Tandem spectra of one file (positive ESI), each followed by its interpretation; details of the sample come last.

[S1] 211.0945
97.0649:1.000 C6H9O+,211.0942:0.936 C9H16NaO4+ precursor,149.0599:0.612,105.0336:0.329 C7H5O+,126.0550:0.181,87.0442:0.129 C4H7O2+,98.0682:0.082,150.0635:0.067,114.0664:0.044,167.0703:0.043,156.9975:0.032,193.0493:0.025,169.9898:0.023,95.0492:0.023,106.0367:0.023,146.9737:0.022,194.0449:0.021,194.1169:0.018,123.0439:0.018,56.9654:0.017,162.0552:0.017,149.0125:0.016
ID: C9H16NaO4+; most likely C9H16O4 as [M+Na]+. No structure assigned. Another ion of the same compound would help confirm this. RT = 27 s

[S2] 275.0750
159.0279:1.000 C5H4N4NaO+,85.0286:0.106 C4H5O2+,160.0321:0.056,275.0748:0.040 C10H12N4NaO4+ precursor,217.0712:0.037,115.0390:0.028,60.0813:0.024,230.1390:0.018,258.1335:0.014,87.0441:0.014
ID: [M+Na]+ of C10H12N4O4; best candidate, uncertain: Deoxyinosine, O=c1[nH]cnc2c1ncn2C1CC(O)C(CO)O1. RT = 26 s.
Structure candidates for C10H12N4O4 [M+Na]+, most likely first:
  57% Deoxyinosine, O=c1[nH]cnc2c1ncn2C1CC(O)C(CO)O1
  43% something else

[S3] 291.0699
159.0280:1.000 C5H4N4NaO+,174.0388:0.230 C6H8NO5+,175.0023:0.107,291.0724:0.091 C10H12N4NaO5+ precursor,160.0322:0.053,86.0966:0.046,132.1020:0.038,140.0684:0.023,144.1025:0.018,175.0422:0.015,274.0922:0.015,121.0284:0.014,249.0287:0.014,246.1334:0.013,149.0121:0.012,193.0022:0.011,167.0337:0.011,200.0855:0.011,244.1179:0.011,88.0394:0.011
ID: [M+Na]+ of C10H12N4O5, probably Inosine, O=c1nc[nH]c2c1ncn2C1OC(CO)C(O)C1O. Class: Purine nucleosides. RT = 25 s.
Structure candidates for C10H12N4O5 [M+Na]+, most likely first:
  80% Inosine, O=c1nc[nH]c2c1ncn2C1OC(CO)C(O)C1O
  20% something else

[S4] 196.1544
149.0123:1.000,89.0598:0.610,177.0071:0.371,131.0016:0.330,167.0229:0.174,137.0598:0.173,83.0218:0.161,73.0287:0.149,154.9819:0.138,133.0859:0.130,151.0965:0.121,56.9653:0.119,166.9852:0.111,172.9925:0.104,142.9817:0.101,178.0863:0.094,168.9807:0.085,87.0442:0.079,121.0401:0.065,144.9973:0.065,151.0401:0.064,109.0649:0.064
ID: Composition C8H22NO4+; not identified further. Some main peaks are unassigned, so the spectrum may be mixed. RT = 25 s

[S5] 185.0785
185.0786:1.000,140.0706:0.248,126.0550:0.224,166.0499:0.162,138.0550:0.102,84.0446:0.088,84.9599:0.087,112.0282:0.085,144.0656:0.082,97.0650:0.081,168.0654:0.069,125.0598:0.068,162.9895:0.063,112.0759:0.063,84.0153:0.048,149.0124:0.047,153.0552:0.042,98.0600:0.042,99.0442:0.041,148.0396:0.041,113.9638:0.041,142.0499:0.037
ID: Fragments with one fitting formula: 144.0656 C6H10NO3+, 142.0499 C6H8NO3+. No confident formula. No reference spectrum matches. RT = 27 s

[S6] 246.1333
200.1282:1.000 C10H18NO3+ loss of CH2O2,228.1234:0.501 C11H18NO4+ loss of H2O,246.1339:0.432 C11H20NO5+ precursor,113.0347:0.416,86.0967:0.313 C5H12N+,182.1177:0.239 C10H16NO2+ loss of CH2O2 + H2O,131.0578:0.209,218.1390:0.171 C10H20NO4+ loss of CO,84.0445:0.148 C4H6NO+,198.9892:0.137,185.0789:0.136,149.0122:0.132,102.0915:0.122 C5H12NO+,115.0371:0.115,201.1328:0.109,134.0449:0.106 C4H8NO4+,88.0396:0.097 C3H6NO2+,143.0284:0.089,99.0443:0.088 C5H7O2+,72.0811:0.086 C4H10N+,87.0317:0.083,132.0655:0.081 C5H10NO3+
ID: C11H20NO5+; most likely C11H19NO5 as [M+H]+. No structure assigned. Class: Carboxylic acids and derivatives. RT = 25 s

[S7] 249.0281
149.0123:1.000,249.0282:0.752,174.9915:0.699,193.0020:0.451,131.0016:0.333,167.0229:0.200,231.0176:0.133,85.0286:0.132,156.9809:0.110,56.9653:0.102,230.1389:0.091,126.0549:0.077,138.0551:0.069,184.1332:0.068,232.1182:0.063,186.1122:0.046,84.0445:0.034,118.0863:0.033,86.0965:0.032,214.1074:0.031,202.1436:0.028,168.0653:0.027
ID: Reads as metal adduct ion. RT = 25 s

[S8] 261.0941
85.0286:1.000 C4H5O2+,261.0938:0.838 C9H18NaO7+ precursor,229.0685:0.393 C8H14NaO6+ loss of CH4O,243.0843:0.176 C9H16NaO6+ loss of H2O,60.0813:0.171,130.0499:0.168,84.0445:0.147,145.0496:0.128 C6H9O4+,244.0826:0.102,149.0123:0.091,99.0442:0.082 C5H7O2+,144.1019:0.075,86.0965:0.073,244.1182:0.072,102.0549:0.068,216.1235:0.066,103.0390:0.061 C4H7O3+,131.0013:0.059,148.0608:0.056,101.0600:0.052 C5H9O2+,144.0654:0.046,188.0228:0.046
ID: Best ion formula, uncertain: C9H18NaO7+. Another ion of the same compound would help confirm this. RT = 24 s

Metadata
Source: Homo sapiens
Acquired on: Q Exactive
Material: feces
Method: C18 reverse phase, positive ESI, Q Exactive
Extract: ethanol-water (9:1)
Time: day 3
Tags: SEED, untargeted metabolomics, fecal
MassIVE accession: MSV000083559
